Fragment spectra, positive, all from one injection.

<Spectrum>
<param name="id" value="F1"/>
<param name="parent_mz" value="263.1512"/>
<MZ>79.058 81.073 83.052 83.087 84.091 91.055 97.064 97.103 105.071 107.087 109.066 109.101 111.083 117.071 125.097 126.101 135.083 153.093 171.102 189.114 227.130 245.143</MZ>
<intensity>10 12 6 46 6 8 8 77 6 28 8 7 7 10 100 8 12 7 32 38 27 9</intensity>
<label>"" "" "" "C6H11+" "" "C7H7+" "C6H9O+" "C7H13+" "C8H9+" "C8H11+" "C7H9O+" "C8H13+" "" "C9H9+" "C8H13O+" "" "C9H11O+" "C9H13O2+" "C9H15O3+ (loss of C3H8O3)" "C9H17O4+ (loss of C3H6O2)" "C12H19O4+ (loss of 2 H2O)" ""</label>
</Spectrum>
Probably MG 9:1;O2, C12H22O6, as [M+H]+. Estimated probability 0.75. It comes off at 3.5 min.

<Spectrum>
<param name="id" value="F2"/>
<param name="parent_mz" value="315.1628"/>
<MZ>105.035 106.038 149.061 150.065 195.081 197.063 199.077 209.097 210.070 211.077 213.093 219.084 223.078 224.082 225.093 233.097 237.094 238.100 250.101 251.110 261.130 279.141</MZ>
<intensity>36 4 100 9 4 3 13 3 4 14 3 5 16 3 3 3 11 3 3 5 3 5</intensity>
<label>"C7H5O+" "" "C9H9O2+" "" "" "" "C13H11O2+" "" "" "C14H11O2+" "" "C16H11O+ (loss of C3H12O3)" "" "" "" "" "C16H13O2+ (loss of C3H10O2)" "" "" "C17H15O2+ (loss of C2H8O2)" "" "C19H19O2+ (loss of 2 H2O)"</label>
</Spectrum>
Best ion formula, uncertain: C19H23O4+. A better scan would help confirm this. Estimated probability 0.76. It comes off at 3.8 min.
Ranked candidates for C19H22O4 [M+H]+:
  Oc1ccc2cc1-c1cc(ccc1O)CCC(O)CC(O)CC2 25%
  not listed 75%

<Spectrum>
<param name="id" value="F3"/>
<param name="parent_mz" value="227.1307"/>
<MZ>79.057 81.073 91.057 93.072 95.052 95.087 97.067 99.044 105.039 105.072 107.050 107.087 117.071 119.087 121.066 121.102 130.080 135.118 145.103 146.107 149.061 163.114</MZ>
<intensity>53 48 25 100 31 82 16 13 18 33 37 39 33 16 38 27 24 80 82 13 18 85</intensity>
<label>"" "" "" "C7H9+" "" "C7H11+" "C6H9O+" "C5H7O2+" "" "C8H9+" "C7H7O+" "C8H11+" "C9H9+" "C9H11+" "C8H9O+" "C9H13+" "" "C10H15+ (loss of C2H4O4)" "C11H13+ (loss of CH6O4)" "" "C9H9O2+ (loss of C3H10O2)" "C11H15O+ (loss of CH2O2 + H2O)"</label>
</Spectrum>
Ion C12H19O4+, likely [M+H]+ of C12H18O4; structure open. A better scan would help confirm this. Estimated probability 0.73. It comes off at 4.2 min.

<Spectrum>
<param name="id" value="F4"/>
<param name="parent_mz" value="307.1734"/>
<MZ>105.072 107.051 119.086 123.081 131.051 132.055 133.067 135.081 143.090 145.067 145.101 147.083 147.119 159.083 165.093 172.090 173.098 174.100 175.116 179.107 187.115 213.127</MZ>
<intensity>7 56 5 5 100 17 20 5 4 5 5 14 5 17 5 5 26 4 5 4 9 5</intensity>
<label>"C8H9+" "C7H7O+" "C9H11+" "C8H11O+" "C9H7O+" "" "" "C9H11O+" "" "C10H9O+" "C11H13+" "C10H11O+" "C11H15+" "" "C10H13O2+" "" "C12H13O+" "" "" "C11H15O2+" "" ""</label>
</Spectrum>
Best ion formula, uncertain: C14H27O7+. Possibly formed in the source. Estimated probability 0.90. It comes off at 4.1 min.

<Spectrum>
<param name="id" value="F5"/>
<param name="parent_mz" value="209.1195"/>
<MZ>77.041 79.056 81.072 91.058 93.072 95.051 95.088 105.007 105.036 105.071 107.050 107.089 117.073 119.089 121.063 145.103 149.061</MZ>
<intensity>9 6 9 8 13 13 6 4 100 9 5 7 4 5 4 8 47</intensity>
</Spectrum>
Ion C12H17O3+, likely [M+H]+ of C12H16O3; structure open. Some main peaks are unassigned, so the spectrum may be mixed. It comes off at 4.2 min.

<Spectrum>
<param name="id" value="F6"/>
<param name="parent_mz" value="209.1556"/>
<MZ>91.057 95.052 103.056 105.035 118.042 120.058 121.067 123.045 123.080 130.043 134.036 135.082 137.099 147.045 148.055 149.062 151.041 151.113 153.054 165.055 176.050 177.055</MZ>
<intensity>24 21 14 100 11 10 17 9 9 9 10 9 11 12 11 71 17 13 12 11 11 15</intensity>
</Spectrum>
Best ion formula, uncertain: C13H21O2+. A better scan would help confirm this. Some main peaks are unassigned, so the spectrum may be mixed. It comes off at 3.4 min.

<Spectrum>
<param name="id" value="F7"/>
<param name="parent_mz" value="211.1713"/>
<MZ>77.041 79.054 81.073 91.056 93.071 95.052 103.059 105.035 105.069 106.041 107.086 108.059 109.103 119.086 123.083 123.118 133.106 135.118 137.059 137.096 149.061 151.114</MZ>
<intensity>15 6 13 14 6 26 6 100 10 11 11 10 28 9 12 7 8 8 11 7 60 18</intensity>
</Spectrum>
Ion formula C13H23O2+; adduct and structure open. Some main peaks are unassigned, so the spectrum may be mixed. It comes off at 3.6 min.

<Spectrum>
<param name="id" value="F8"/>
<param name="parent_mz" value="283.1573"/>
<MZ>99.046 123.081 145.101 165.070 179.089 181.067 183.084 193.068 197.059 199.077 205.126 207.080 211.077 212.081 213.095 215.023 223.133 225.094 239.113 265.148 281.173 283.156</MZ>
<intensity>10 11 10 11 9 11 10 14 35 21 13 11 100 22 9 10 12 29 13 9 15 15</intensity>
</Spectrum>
Best ion formula, uncertain: C15H23O5+. A better scan would help confirm this. Some main peaks are unassigned, so the spectrum may be mixed. It comes off at 3.9 min.

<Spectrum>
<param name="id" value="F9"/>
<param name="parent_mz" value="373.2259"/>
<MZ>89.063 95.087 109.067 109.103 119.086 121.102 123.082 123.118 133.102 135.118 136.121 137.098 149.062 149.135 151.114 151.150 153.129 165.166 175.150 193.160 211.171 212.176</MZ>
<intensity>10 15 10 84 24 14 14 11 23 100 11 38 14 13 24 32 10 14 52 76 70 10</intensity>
<label>"" "C7H11+" "C7H9O+" "C8H13+" "C9H11+" "C9H13+" "C8H11O+" "C9H15+" "C10H13+" "C10H15+" "" "" "" "C11H17+" "C10H15O+" "C11H19+" "C10H17O+" "C12H21+" "C13H19+" "C13H21O+" "C13H23O2+" ""</label>
</Spectrum>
Ion C19H33O7+, likely [M+H]+ of C19H32O7; structure open. A better scan would help confirm this. Estimated probability 0.76. It comes off at 3.6 min.
Ranked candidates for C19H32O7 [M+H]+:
  CC1=C(CCC(C)OC2OC(CO)C(O)C(O)C2O)C(C)(C)CC(=O)C1 40%
  not listed 60%

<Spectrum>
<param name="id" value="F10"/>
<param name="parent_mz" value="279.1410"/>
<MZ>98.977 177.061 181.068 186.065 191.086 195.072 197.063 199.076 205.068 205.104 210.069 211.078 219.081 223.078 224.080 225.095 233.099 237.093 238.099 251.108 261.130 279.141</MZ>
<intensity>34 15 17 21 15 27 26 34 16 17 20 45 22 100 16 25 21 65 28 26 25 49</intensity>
<label>"" "" "" "" "C15H11+ (loss of C4H8O2)" "" "" "C13H11O2+ (loss of C6H8)" "" "C16H13+ (loss of C3H6O2)" "" "C14H11O2+ (loss of C5H8)" "C16H11O+ (loss of C3H8O)" "C15H11O2+ (loss of C4H8)" "" "" "C17H13O+ (loss of C2H6O)" "C16H13O2+ (loss of C3H6)" "" "C17H15O2+ (loss of C2H4)" "C19H17O+ (loss of H2O)" "precursor"</label>
</Spectrum>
Best ion formula, uncertain: C19H19O2+. A better scan would help confirm this. Estimated probability 0.78. It comes off at 3.8 min.

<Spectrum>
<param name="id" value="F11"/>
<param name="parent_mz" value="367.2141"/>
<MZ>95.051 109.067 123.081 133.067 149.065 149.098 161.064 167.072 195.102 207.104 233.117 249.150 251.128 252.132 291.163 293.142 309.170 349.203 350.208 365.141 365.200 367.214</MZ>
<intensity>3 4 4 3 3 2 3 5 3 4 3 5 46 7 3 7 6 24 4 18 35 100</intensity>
<label>"C6H7O+" "" "C8H11O+" "" "" "C10H13O+" "" "C9H11O3+" "C11H15O3+" "C12H15O3+" "C14H17O3+" "C15H21O3+" "C14H19O4+" "" "C17H23O4+ (loss of C3H8O2)" "C16H21O5+ (loss of C4H10O)" "C17H25O5+ (loss of C3H6O)" "C20H29O5+ (loss of H2O)" "" "" "" "precursor"</label>
</Spectrum>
Best ion formula, uncertain: C20H31O6+. Estimated probability 0.64. It comes off at 3.8 min.

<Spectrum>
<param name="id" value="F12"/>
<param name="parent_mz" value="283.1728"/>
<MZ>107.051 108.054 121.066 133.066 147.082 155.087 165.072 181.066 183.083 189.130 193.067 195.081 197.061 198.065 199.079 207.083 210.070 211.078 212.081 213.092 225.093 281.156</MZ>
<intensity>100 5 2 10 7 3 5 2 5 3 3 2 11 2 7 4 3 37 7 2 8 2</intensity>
<label>"C7H7O+" "" "" "C9H9O+" "C10H11O+" "" "C13H9+" "" "C13H11O+" "" "" "" "C13H9O2+ (loss of C6H14)" "" "" "" "" "C14H11O2+ (loss of C5H12)" "" "" "C15H13O2+ (loss of C4H10)" ""</label>
</Spectrum>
Best ion formula, uncertain: C19H23O2+. A better scan would help confirm this. Estimated probability 0.60. It comes off at 4.1 min.

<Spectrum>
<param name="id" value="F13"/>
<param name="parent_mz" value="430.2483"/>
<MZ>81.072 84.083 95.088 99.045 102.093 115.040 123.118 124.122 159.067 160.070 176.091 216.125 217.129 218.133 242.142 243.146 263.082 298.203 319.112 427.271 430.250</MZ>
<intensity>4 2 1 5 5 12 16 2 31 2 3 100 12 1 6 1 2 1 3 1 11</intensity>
<label>"" "" "" "C5H7O2+" "C5H12NO+" "C5H7O3+ (piece *C(=O)CCC(=O)OC)" "C9H15+" "" "C7H11O4+ (piece *CCOC(=O)CCC(=O)OC)" "" "" "C10H18NO4+" "" "" "C12H20NO4+" "" "" "" "" "" ""</label>
</Spectrum>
[M+H]+ of C21H35NO8, probably COC(=O)CCC(=O)OCCN1C(C)(C)CC(OC(=O)CCC(=O)OC)CC1(C)C. Class: Carboxylic acids and derivatives. Estimated probability 0.78. It comes off at 3.4 min.
Ranked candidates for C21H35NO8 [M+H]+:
  COC(=O)CCC(=O)OCCN1C(C)(C)CC(OC(=O)CCC(=O)OC)CC1(C)C 78%
  not listed 22%

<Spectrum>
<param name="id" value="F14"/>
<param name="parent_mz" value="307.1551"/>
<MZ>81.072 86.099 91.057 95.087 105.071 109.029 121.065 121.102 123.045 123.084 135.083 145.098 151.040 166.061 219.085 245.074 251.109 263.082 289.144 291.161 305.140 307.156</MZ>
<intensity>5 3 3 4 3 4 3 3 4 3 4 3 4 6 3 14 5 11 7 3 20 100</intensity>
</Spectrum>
Best ion formula, uncertain: C17H23O5+. A better scan would help confirm this. It comes off at 3.5 min.

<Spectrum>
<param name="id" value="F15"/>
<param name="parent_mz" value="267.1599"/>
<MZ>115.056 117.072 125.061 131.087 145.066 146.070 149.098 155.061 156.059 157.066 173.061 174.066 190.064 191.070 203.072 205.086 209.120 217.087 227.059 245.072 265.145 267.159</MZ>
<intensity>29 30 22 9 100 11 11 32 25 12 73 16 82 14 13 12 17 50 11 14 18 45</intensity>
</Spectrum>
Best ion formula, uncertain: C15H23O4+. A better scan would help confirm this. Some main peaks are unassigned, so the spectrum may be mixed. It comes off at 3.5 min.

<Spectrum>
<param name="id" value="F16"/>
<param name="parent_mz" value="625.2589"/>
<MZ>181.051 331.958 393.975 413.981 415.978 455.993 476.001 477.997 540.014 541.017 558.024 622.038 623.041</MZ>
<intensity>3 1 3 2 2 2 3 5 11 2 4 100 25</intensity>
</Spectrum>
Best ion formula, uncertain: C36H37N2O8+. Some main peaks are unassigned, so the spectrum may be mixed. It comes off at 3.8 min.

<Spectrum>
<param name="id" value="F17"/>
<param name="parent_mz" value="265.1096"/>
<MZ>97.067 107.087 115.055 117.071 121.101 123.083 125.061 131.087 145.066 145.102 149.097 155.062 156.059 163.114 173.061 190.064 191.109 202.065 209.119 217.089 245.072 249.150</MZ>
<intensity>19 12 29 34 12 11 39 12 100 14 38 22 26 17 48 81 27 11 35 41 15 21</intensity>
<label>"C6H9O+" "C8H11+" "C9H7+" "C9H9+" "C9H13+" "C8H11O+" "C7H9O2+" "C10H11+" "C10H9O+" "C11H13+" "C10H13O+" "" "" "C11H15O+" "C11H9O2+ (loss of C3H8O3)" "" "C12H15O2+ (loss of C2H2O3)" "" "C12H17O3+ (loss of C2O2)" "C13H13O3+ (loss of CH4O2)" "" ""</label>
</Spectrum>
Ion C14H17O5+, likely [M+H]+ of C14H16O5; structure open. A better scan would help confirm this. Estimated probability 0.73. It comes off at 3.5 min.

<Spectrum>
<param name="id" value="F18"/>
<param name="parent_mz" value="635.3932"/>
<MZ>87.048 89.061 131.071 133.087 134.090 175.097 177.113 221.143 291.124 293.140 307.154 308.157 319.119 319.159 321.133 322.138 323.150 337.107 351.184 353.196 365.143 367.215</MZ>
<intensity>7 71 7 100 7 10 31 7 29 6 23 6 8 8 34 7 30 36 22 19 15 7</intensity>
<label>"" "C4H9O2+ (piece *CCOCCO)" "C6H11O3+" "C6H13O3+ (piece *CCOCCOCCO)" "" "C8H15O4+" "C8H17O4+ (piece *CCOCCOCCOCCO)" "" "C16H19O5+" "C16H21O5+" "C17H23O5+" "" "C17H19O6+" "" "C17H21O6+" "" "C17H23O6+" "" "" "" "" ""</label>
</Spectrum>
[M+H]+ of C28H58O15, probably HO-PEG14-OH, OCCOCCOCCOCCOCCOCCOCCOCCOCCOCCOCCOCCOCCOCCO. Class: Organooxygen compounds. Estimated probability 0.77. It comes off at 3.5 min.
Ranked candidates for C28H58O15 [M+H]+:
  HO-PEG14-OH, OCCOCCOCCOCCOCCOCCOCCOCCOCCOCCOCCOCCOCCOCCO 77%
  not listed 23%

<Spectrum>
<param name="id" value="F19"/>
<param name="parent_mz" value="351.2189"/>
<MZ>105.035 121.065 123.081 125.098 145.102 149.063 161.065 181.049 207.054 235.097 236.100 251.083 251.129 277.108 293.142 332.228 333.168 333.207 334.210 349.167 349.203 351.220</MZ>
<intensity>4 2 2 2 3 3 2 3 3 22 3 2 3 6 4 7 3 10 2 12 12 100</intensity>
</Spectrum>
Best ion formula, uncertain: C20H31O5+. It comes off at 3.9 min.

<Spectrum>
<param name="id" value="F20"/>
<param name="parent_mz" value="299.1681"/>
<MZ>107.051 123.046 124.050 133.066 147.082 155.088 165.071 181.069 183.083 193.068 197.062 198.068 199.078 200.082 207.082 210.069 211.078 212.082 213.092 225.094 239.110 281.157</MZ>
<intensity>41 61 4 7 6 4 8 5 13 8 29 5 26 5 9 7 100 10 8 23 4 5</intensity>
<label>"C7H7O+" "C7H7O2+" "" "C9H9O+" "C10H11O+" "" "C13H9+" "" "C13H11O+" "" "C13H9O2+" "" "C13H11O2+" "" "" "" "C14H11O2+ (loss of C5H12O)" "" "C14H13O2+ (loss of C5H10O)" "C15H13O2+ (loss of C4H10O)" "" "C19H21O2+ (loss of H2O)"</label>
</Spectrum>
Best ion formula, uncertain: C19H23O3+. Estimated probability 0.52. It comes off at 4.1 min.
Ranked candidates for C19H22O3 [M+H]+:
  Acerogenin B, Oc1ccc2cc1Oc1ccc(cc1)CCCCC(O)CC2 19%
  acerogenin A, Oc1ccc2cc1Oc1ccc(cc1)CCC(O)CCCC2 6%
  not listed 75%

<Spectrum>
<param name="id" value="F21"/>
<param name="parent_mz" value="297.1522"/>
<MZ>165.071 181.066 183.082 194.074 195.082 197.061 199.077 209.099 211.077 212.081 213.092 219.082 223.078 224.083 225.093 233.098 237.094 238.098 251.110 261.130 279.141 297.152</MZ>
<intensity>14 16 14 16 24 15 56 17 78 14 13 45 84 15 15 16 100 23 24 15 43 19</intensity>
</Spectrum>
Reads as metal adduct ion. Estimated probability 0.77. It comes off at 3.8 min.

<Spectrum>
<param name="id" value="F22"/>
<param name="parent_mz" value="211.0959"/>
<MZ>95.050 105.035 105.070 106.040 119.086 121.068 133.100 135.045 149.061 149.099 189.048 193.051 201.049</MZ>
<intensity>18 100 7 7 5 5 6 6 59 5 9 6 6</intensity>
<label>"C6H7O+" "C7H5O+ benzoyl" "C8H9+" "" "C9H11+ (loss of C2H4O4)" "" "" "C8H7O2+ (piece *COC(=O)c1ccccc1)" "C9H9O2+ (piece *CCOC(=O)c1ccccc1)" "" "" "" ""</label>
</Spectrum>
[M+H]+ of C11H14O4, probably 2-(2-Hydroxyethoxy)ethyl benzoate, O=C(OCCOCCO)c1ccccc1. Estimated probability 0.73. It comes off at 3.5 min.
Ranked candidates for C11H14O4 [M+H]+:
  2-(2-Hydroxyethoxy)ethyl benzoate, O=C(OCCOCCO)c1ccccc1 73%
  not listed 27%

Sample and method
Organism or sample type: Homo sapiens
Acquired on: maXis
Preparation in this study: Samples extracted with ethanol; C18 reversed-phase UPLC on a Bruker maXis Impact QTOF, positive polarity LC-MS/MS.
Run details: clinical group: healthy late preterm infant; method: C18 RP-UPLC maXis Impact positive mode; material: oral cavity swab
Repository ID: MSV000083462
